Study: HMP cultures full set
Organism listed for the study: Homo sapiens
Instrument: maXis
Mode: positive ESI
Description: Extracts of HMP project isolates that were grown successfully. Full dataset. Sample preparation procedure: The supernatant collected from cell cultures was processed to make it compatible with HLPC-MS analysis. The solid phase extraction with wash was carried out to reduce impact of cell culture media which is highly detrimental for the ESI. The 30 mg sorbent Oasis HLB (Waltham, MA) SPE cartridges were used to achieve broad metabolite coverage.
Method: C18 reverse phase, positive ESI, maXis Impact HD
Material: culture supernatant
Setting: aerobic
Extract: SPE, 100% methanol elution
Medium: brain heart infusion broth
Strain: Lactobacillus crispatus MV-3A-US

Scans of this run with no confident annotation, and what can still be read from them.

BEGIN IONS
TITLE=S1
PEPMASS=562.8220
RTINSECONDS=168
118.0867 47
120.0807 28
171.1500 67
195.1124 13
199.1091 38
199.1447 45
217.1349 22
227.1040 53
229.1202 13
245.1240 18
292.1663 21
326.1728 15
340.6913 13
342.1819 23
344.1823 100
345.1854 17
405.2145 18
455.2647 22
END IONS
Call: By mass alone: 118.0867 C5H12NO2+.

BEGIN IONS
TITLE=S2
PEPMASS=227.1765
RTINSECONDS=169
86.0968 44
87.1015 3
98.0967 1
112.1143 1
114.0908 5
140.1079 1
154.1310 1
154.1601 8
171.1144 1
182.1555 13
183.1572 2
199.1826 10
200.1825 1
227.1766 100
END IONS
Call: [M+H]+ of C12H22N2O2; a weak lead is Cyclo(L-leucyl-leucyl), CC(C)CC1NC(=O)C(CC(C)C)NC1=O or something close to it. Likely class: Carboxylic acids and derivatives.
Peak formulas, by exact mass: 227.1766 = C12H23N2O2+ precursor; 182.1555 = C11H20NO+; 154.1601 = C10H20N+; 114.0908 = C6H12NO+; 86.0968 = C5H12N+
Candidates for C12H22N2O2 [M+H]+, with the chance of each: Cyclo(L-leucyl-leucyl), CC(C)CC1NC(=O)C(CC(C)C)NC1=O, p=0.51; Cyclo-(Leu-Ile), CCC(C)C1N=C(O)C(CC(C)C)N=C1O, p=0.04; none of these, p=0.45

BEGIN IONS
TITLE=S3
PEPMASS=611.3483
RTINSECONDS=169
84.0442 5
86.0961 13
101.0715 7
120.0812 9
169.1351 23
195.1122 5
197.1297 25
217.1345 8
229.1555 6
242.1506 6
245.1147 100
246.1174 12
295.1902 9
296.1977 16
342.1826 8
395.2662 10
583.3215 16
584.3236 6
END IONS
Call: Neutral losses: C2H4 to 583.3215. By mass alone: 169.1351 C9H17N2O+, 101.0715 C4H9N2O+, 86.0961 C5H12N+.

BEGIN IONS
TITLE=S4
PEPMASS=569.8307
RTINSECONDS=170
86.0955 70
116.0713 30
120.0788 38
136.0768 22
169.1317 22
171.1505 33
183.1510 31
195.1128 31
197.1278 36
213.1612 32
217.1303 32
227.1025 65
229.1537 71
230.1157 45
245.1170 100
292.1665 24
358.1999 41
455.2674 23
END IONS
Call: By mass alone: 171.1505 C9H19N2O+, 136.0768 C8H10NO+, 116.0713 C5H10NO2+, 86.0955 C5H12N+. Possible markers: 136.0768 (tyrosine immonium), 86.0955 (leucine or isoleucine immonium).

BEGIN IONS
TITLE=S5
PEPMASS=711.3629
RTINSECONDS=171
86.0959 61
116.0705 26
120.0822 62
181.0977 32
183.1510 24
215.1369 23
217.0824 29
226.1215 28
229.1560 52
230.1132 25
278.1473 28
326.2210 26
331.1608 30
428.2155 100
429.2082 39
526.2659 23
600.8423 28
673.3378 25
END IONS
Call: By mass alone: 116.0705 C5H10NO2+, 86.0959 C5H12N+. Possible markers: 86.0959 (leucine or isoleucine immonium).

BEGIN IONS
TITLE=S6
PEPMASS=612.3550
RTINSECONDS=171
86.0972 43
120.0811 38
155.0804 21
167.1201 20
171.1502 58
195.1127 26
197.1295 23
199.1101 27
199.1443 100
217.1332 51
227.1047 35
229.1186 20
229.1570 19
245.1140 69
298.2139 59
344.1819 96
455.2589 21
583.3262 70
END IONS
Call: By mass alone: 86.0972 C5H12N+. Possible markers: 86.0972 (leucine or isoleucine immonium).

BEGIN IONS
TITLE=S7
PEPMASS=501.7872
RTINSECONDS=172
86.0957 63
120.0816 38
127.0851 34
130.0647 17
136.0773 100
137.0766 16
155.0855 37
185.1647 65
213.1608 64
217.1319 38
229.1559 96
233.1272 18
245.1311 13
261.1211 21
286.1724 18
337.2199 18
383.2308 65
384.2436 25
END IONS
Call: By mass alone: 155.0855 C12H11+, 136.0773 C8H10NO+, 86.0957 C5H12N+. Possible markers: 136.0773 (tyrosine immonium), 86.0957 (leucine or isoleucine immonium).

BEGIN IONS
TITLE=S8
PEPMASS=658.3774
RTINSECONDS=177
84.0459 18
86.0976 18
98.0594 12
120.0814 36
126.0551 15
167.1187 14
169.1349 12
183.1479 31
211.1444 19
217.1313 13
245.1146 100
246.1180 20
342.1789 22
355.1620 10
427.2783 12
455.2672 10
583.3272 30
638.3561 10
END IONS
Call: By mass alone: 169.1349 C9H17N2O+, 86.0976 C5H12N+. Possible markers: 86.0976 (leucine or isoleucine immonium).
